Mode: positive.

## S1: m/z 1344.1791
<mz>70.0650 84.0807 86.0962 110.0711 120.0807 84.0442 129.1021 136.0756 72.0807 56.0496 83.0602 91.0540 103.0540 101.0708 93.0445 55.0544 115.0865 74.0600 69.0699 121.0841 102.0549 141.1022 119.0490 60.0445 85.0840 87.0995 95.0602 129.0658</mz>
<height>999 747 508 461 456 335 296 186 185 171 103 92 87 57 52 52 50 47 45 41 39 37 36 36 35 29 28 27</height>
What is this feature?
Fragments with one fitting formula: 136.0756 C8H10NO+, 129.1021 C6H13N2O+, 120.0807 C8H10N+, 110.0711 C5H8N3+, 103.0540 C8H7+, 101.0708 C4H9N2O+, 93.0445 C5H5N2+, 91.0540 C7H7+, 86.0962 C5H12N+, 84.0807 C5H10N+, 84.0442 C4H6NO+, 83.0602 C4H7N2+, 72.0807 C4H10N+, 70.0650 C4H8N+, 56.0496 C3H6N+, 55.0544 C4H7+. Possible markers: 136.0756 (tyrosine immonium), 120.0807 (phenylalanine immonium), 110.0711 (histidine immonium). It comes off at 4.9 min.

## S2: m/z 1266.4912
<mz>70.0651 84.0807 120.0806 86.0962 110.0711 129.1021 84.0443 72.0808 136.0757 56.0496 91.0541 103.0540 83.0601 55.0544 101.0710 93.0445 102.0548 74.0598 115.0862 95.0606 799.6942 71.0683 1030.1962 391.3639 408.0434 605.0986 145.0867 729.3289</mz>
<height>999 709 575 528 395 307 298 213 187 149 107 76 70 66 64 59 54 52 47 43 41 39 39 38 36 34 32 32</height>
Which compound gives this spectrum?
Fragments with one fitting formula: 136.0757 C8H10NO+, 129.1021 C6H13N2O+, 120.0806 C8H10N+, 110.0711 C5H8N3+, 103.0540 C8H7+, 102.0548 C4H8NO2+, 101.0710 C4H9N2O+, 93.0445 C5H5N2+, 91.0541 C7H7+, 86.0962 C5H12N+, 84.0807 C5H10N+, 84.0443 C4H6NO+, 83.0601 C4H7N2+, 74.0598 C3H8NO+, 72.0808 C4H10N+, 70.0651 C4H8N+, 56.0496 C3H6N+, 55.0544 C4H7+. Possible markers: 136.0757 (tyrosine immonium), 120.0806 (phenylalanine immonium), 110.0711 (histidine immonium). It comes off at 4.9 min.

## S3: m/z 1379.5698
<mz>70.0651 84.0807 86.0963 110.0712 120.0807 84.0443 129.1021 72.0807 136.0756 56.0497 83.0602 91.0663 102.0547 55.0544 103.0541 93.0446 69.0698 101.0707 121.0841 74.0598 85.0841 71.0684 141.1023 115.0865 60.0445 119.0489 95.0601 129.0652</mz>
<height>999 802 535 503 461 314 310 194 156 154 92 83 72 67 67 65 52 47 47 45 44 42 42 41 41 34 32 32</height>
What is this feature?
Fragments with one fitting formula: 136.0756 C8H10NO+, 129.1021 C6H13N2O+, 120.0807 C8H10N+, 110.0712 C5H8N3+, 103.0541 C8H7+, 102.0547 C4H8NO2+, 93.0446 C5H5N2+, 86.0963 C5H12N+, 84.0807 C5H10N+, 84.0443 C4H6NO+, 83.0602 C4H7N2+, 72.0807 C4H10N+, 70.0651 C4H8N+, 69.0698 C5H9+, 56.0497 C3H6N+, 55.0544 C4H7+. Possible markers: 136.0756 (tyrosine immonium), 120.0807 (phenylalanine immonium), 110.0712 (histidine immonium). It comes off at 4.9 min.

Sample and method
Organism or sample type: Mus musculus
MS platform: Q Exactive
Extract: 70% methanol
Material: blood serum
Project: BAAT knockout mouse metabolome
